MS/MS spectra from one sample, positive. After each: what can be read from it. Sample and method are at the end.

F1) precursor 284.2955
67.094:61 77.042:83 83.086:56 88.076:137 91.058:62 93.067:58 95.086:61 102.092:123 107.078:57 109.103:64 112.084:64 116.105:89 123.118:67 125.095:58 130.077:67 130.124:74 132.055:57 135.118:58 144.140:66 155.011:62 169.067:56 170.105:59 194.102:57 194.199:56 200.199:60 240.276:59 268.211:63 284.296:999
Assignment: Tentative composition C18H38NO+. Elutes at 9.2 min.

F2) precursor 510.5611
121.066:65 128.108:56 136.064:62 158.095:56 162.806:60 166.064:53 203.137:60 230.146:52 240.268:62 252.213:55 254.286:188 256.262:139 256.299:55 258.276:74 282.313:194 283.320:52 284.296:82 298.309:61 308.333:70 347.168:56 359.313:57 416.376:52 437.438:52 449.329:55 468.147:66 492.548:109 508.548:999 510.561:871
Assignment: Tentative composition C34H72NO+. Elutes at 9.3 min.

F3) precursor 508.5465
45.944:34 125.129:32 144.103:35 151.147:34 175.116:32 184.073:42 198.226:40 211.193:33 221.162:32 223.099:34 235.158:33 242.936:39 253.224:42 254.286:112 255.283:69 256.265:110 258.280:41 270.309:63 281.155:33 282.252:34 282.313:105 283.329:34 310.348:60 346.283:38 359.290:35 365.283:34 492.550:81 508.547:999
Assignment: Small ions: 144.103 C7H14NO2+. Elutes at 9.5 min.

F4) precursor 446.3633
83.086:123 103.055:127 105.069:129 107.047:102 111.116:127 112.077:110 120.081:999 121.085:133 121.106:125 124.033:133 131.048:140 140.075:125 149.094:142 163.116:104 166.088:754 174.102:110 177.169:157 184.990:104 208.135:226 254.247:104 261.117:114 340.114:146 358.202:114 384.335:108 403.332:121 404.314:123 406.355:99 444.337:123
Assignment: Likely formula C28H47NO3 ([M+H]+, ion C28H48NO3+). Elutes at 10.0 min.

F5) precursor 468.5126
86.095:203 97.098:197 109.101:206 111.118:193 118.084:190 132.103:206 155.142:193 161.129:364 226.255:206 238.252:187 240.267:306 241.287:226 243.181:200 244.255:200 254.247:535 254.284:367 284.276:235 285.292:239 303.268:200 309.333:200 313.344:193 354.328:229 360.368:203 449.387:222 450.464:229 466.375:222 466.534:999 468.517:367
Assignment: Small ions: 132.103 C6H14NO2+, 111.118 C8H15+. Elutes at 10.3 min.

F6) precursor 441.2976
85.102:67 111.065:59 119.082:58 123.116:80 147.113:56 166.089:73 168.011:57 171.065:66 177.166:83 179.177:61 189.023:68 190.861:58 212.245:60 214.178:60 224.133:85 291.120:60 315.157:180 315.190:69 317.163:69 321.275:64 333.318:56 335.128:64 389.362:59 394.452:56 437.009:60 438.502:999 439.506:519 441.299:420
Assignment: Tentative composition C26H42NaO4+. Some main peaks are unassigned, so the spectrum may be mixed. Elutes at 10.5 min.

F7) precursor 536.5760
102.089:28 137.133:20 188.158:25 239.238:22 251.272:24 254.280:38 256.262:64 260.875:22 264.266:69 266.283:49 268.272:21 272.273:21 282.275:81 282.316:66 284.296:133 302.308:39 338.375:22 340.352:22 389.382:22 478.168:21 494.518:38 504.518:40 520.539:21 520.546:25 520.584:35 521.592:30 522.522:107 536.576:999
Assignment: Tentative composition C36H74NO+. Elutes at 10.6 min.

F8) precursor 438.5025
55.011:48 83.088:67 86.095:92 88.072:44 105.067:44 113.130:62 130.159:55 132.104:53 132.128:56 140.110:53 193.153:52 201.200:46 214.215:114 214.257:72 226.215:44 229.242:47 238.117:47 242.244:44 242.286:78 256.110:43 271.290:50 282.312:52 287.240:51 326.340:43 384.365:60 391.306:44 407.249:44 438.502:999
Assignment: Tentative composition C30H64N+. This scan alone may not settle the call. Elutes at 11.0 min.

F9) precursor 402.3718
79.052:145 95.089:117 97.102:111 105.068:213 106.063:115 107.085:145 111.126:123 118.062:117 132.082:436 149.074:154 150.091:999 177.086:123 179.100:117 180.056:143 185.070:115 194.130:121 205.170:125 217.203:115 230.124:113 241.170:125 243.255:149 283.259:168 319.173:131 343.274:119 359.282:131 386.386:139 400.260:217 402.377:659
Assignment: Small ions: 107.085 C8H11+, 97.102 C7H13+. Elutes at 11.1 min.

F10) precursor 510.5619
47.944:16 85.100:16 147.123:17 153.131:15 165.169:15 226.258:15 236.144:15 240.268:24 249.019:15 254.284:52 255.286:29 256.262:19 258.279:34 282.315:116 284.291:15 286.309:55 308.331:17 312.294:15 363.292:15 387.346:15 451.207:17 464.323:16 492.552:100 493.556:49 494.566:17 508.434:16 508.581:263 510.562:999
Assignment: Tentative composition C34H72NO+. Elutes at 11.4 min.

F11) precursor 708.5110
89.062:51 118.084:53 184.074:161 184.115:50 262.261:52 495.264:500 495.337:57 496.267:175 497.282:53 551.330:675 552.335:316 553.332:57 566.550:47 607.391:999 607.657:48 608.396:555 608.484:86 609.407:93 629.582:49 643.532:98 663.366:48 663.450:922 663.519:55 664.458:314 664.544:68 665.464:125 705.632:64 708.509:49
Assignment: Ranked ion formulas (unconfirmed): C37H76NO7P2+ 0.18. Elutes at 11.6 min.

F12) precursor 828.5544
80.115:75 84.046:60 107.061:58 109.078:66 110.108:64 148.084:85 151.089:56 162.956:61 163.100:98 163.121:64 164.083:56 165.113:999[C7H17O4+] 166.098:757 167.096:57 168.084:59 168.113:235 173.083:54 184.073:353 185.072:63 192.072:70 287.186:65[C15H27O5+] 359.282:60 533.374:64[C32H54O4P+] 607.389:87[C38H56O4P+] 631.629:69 663.472:66 766.562:60 826.565:56
Assignment: Tentative composition C48H79NO8P+. Class: Glycerophospholipids. Elutes at 11.7 min.

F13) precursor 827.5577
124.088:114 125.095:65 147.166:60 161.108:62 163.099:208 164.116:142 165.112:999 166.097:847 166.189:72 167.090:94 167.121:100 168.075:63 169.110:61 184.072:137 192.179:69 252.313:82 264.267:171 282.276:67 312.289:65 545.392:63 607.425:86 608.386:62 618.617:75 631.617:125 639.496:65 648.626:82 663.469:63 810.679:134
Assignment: Small ions: 166.097 C8H12N3O+. Elutes at 12.0 min.

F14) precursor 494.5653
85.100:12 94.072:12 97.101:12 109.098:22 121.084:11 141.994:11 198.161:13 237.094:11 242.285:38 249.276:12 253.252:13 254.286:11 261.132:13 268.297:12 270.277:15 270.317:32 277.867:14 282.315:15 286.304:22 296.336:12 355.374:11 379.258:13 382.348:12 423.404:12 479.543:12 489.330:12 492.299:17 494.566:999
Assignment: Tentative composition C34H72N+. Elutes at 12.0 min.

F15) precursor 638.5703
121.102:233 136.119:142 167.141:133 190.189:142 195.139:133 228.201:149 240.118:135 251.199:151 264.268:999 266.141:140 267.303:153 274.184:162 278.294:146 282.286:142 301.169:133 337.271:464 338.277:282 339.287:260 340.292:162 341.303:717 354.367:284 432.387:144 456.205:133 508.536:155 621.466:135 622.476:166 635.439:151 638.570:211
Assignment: Tentative composition C39H76NO5+. Elutes at 12.3 min.

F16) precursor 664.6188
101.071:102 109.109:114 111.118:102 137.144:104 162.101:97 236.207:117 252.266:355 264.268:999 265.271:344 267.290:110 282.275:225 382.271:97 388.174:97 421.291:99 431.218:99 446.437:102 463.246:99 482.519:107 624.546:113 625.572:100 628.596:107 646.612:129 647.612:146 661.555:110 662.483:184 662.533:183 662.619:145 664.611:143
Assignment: Neutral losses: 2 H2O to 628.596. Small ions: 101.071 C4H9N2O+. Elutes at 12.7 min.

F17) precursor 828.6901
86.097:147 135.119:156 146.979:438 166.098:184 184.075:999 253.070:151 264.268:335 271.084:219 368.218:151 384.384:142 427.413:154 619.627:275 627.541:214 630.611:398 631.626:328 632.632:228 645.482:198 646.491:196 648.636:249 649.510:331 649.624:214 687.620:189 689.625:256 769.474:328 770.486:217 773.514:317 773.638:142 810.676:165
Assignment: Small ions: 86.097 C5H12N+. Elutes at 12.8 min.

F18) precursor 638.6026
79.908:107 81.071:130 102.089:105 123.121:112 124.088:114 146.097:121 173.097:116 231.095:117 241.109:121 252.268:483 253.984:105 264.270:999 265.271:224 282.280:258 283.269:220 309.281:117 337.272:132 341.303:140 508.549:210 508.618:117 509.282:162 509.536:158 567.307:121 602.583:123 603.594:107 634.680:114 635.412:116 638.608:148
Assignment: Neutral losses: 2 H2O to 602.583. Small ions: 146.097 C10H12N+. Elutes at 12.9 min.

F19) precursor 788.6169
146.983:48 164.009:99 184.074:999 185.077:120 649.516:42[C36H74O7P+] 785.589:46 788.612:128[C44H87NO8P+ (precursor)]
Assignment: Likely formula C44H86NO8P ([M+H]+, ion C44H87NO8P+). Class: Glycerophospholipids. Elutes at 12.9 min.

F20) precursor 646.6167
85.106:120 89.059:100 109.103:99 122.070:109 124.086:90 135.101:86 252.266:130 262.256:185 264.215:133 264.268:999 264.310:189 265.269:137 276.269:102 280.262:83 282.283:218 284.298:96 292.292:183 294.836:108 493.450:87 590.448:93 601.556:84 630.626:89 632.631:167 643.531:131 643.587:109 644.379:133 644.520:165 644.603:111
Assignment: Tentative composition C42H80NO3+. This scan alone may not settle the call. Some main peaks are unassigned, so the spectrum may be mixed. Elutes at 12.9 min.

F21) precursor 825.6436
86.096:83[C5H12N+] 131.070:92[C6H11O3+] 146.978:87 162.958:127 177.076:88 184.073:999 185.079:118 279.095:80 494.563:102 522.592:165 599.503:92 624.507:106 630.614:111 631.632:106 642.599:119 645.487:240[C36H70O7P+] 645.589:83 646.493:139 660.777:82 687.621:134 756.536:87 764.599:158[C45H83NO6P+ loss of C2H7NO] 766.561:168 767.574:285[C43H80N2O7P+ loss of C4H10] 769.477:266 770.472:178 810.670:97 825.645:117[C47H90N2O7P+ (precursor)]
Assignment: Tentative composition C47H90N2O7P+. Elutes at 13.2 min.

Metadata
Species named by the depositors: Homo sapiens
Instrument: maXis
Material: fermented food
Food sample: FF13
Dataset: CF Sputum vs. Food
Keywords: sputum
